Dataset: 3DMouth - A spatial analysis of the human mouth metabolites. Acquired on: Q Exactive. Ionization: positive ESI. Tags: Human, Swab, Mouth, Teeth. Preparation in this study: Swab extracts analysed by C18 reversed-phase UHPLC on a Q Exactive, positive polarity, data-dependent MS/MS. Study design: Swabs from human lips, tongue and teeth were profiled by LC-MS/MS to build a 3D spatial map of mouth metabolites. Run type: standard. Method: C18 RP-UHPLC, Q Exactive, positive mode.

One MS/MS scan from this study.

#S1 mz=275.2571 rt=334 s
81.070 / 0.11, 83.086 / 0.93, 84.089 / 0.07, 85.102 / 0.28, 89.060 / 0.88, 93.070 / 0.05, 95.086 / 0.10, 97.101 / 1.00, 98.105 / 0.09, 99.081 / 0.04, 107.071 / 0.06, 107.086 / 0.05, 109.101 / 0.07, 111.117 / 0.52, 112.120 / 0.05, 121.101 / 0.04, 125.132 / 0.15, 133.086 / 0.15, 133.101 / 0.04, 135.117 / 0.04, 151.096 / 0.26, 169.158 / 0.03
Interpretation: Small ions: 133.086 C6H13O3+, 107.071 C4H11O3+, 89.060 C4H9O2+, 85.102 C6H13+.
